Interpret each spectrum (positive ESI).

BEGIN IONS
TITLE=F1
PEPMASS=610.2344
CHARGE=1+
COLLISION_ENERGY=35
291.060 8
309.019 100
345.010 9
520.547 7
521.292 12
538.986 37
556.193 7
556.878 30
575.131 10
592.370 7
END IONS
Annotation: Best ion formula, uncertain: C25H40NO16+. This scan alone may not settle the call. Retention 51.7 min.

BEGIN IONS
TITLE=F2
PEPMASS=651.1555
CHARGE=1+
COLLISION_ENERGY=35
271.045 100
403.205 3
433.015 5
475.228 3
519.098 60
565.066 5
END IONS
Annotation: Candidate ion formulas, none certain: C21H37N2O17P2+, score 0.10. Retention 52.8 min.

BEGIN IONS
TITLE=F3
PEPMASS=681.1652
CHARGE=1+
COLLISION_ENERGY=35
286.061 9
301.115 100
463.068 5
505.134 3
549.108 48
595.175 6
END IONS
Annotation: Candidate ion formulas, none certain: C24H34N4O17P+, score 0.15. Retention 51.5 min.

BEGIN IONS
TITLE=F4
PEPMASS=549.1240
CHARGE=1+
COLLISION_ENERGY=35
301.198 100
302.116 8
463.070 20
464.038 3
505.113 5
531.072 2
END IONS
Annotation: Best ion formula, uncertain: C25H25O14+. This scan alone may not settle the call. Much of the strong signal is not assigned to this ion. Retention 51.2 min.

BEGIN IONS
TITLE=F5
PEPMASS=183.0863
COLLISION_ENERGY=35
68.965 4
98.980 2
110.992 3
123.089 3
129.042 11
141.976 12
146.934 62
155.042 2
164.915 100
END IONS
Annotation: Best ion formula, uncertain: C6H15O6+. This scan alone may not settle the call. Much of the strong signal is not assigned to this ion. Retention 56.2 min.

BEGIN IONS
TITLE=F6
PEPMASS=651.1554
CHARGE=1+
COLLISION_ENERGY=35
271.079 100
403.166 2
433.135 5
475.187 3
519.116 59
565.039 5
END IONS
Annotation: Candidate ion formulas, none certain: C21H37N2O17P2+, score 0.27. Retention 53.3 min.

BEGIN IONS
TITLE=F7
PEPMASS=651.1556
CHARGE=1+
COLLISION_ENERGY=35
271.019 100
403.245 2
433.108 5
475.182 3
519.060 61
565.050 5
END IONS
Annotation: Ion formula C29H31O17+; adduct and structure open. This scan alone may not settle the call. Much of the strong signal is not assigned to this ion. Retention 52.1 min.

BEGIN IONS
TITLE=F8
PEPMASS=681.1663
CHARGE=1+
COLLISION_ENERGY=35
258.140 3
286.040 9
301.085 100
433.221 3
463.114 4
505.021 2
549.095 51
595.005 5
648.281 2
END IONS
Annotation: Candidate ion formulas, none certain: C22H39N2O18P2+, score 0.30. Retention 49.9 min.

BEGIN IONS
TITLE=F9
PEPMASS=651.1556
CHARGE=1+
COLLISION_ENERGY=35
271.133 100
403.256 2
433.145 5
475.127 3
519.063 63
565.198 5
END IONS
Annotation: Ion formula C29H31O17+; adduct and structure open. This scan alone may not settle the call. Retention 55.0 min.
Peaks:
  519.063: C19H19O17+ (C10H12 lost)
  271.133: C17H19O3+

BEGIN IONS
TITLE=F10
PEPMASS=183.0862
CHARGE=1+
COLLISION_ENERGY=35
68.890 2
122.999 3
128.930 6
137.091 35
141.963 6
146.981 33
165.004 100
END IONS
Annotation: Best ion formula, uncertain: C6H15O6+. Much of the strong signal is not assigned to this ion. Retention 54.1 min.

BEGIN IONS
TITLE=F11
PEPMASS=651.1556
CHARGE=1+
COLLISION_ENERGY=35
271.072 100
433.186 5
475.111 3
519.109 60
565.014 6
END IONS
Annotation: Ion formula C29H31O17+; adduct and structure open. This scan alone may not settle the call. Much of the strong signal is not assigned to this ion. Retention 51.0 min.

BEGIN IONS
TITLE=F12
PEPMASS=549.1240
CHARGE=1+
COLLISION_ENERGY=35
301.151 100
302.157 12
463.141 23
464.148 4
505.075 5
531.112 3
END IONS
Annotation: Best ion formula, uncertain: C25H25O14+. This scan alone may not settle the call. Retention 51.6 min.

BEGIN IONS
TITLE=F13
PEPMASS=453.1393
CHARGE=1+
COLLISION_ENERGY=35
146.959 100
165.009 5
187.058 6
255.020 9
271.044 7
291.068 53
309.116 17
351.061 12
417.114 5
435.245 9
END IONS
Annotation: Candidate ion formulas, none certain: C23H24F2KN2O3+, score 0.29; C23H27FKN2O2S+, score 0.16. Retention 56.9 min.

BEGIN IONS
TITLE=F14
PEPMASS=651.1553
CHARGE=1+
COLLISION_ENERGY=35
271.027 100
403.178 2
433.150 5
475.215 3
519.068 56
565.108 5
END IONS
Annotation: Candidate ion formulas, none certain: C21H37N2O17P2+, score 0.18. Retention 53.8 min.

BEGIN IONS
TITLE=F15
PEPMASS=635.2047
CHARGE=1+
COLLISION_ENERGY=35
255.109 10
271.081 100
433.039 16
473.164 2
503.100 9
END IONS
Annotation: Candidate ion formulas, none certain: C22H40N2O17P+, score 0.12. Retention 54.5 min.

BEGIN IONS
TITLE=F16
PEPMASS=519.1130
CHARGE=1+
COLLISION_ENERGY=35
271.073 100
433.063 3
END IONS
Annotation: Best ion formula, uncertain: C24H23O13+. This scan alone may not settle the call. Retention 51.7 min.

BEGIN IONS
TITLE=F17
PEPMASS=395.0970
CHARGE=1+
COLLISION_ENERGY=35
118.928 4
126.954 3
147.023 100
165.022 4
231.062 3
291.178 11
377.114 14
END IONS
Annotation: Candidate ion formulas, none certain: C13H24NaO10S+, score 0.09. Retention 57.7 min.

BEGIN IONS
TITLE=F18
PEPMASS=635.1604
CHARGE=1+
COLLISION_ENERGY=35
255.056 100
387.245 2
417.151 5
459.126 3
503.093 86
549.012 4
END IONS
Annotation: Best ion formula, uncertain: C27H32NaO16+. This scan alone may not settle the call. Much of the strong signal is not assigned to this ion. Retention 53.7 min.

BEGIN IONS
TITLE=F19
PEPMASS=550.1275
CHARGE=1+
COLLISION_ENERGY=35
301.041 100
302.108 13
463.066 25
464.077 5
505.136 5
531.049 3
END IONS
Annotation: Best ion formula, uncertain: C25H25O14+. What was isolated is the M+1 isotope of that ion. Retention 51.1 min.

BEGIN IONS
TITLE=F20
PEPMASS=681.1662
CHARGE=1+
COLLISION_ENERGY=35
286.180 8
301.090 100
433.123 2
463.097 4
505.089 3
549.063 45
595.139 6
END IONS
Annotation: Best ion formula, uncertain: C30H33O18+. This scan alone may not settle the call. Retention 52.0 min.

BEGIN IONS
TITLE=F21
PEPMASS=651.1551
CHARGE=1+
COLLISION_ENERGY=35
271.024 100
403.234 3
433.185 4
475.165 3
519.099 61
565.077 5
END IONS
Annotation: Candidate ion formulas, none certain: C21H37N2O17P2+, score 0.21. Retention 55.4 min.

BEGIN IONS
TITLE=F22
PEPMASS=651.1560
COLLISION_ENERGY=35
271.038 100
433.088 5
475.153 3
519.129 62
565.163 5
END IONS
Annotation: Ion formula C29H31O17+; adduct and structure open. This scan alone may not settle the call. Retention 54.3 min.

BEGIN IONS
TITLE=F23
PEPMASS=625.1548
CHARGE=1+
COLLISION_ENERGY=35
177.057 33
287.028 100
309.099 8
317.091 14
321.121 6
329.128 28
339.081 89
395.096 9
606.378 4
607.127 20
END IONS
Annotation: Candidate ion formulas, none certain: C23H35N2O14P2+, score 0.11. Retention 55.3 min.

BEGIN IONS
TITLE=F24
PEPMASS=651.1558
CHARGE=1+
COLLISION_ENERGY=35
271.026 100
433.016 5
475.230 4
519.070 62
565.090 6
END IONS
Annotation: Ion formula C29H31O17+; adduct and structure open. This scan alone may not settle the call. Retention 50.1 min.

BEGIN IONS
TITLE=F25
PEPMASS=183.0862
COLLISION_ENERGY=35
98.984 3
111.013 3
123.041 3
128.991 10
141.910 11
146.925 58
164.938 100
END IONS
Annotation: Best ion formula, uncertain: C6H15O6+. This scan alone may not settle the call. Much of the strong signal is not assigned to this ion. Retention 55.4 min.

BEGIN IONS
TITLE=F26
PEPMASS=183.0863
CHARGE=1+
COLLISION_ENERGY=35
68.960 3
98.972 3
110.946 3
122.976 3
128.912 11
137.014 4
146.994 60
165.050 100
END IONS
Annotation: Best ion formula, uncertain: C6H15O6+. Much of the strong signal is not assigned to this ion. Retention 54.7 min.

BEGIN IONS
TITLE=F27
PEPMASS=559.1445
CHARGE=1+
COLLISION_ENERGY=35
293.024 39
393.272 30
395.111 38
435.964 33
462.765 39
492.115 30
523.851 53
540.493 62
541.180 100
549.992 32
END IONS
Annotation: Best ion formula, uncertain: C27H27O13+. Much of the strong signal is not assigned to this ion. Retention 57.8 min.

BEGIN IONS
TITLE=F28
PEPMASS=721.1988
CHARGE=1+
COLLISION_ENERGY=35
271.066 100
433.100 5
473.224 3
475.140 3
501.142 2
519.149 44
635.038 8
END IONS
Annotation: Candidate ion formulas, none certain: C34H33N4O14+, score 0.10. Retention 56.7 min.

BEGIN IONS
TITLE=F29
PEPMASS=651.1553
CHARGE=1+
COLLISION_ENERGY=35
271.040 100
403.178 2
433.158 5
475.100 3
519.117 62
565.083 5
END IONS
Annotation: Ion formula C29H31O17+; adduct and structure open. This scan alone may not settle the call. Retention 51.7 min.

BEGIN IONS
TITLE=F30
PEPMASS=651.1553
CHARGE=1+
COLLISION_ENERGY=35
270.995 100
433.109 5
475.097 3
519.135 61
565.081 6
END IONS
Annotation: Candidate ion formulas, none certain: C40H28O7P+, score 0.34. Retention 56.3 min.

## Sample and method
Listed for the study as a whole: Petroselinum crispum, blank sample
Instrument: LTQ-FT (Thermo Fisher Scientific)
Sample metadata: organism: Petroselinum crispum; cultivar: Paramount; tissue: shoot; treatment: greenhouse grown, 34S labeled
Study: LC-MS analysis of parsley
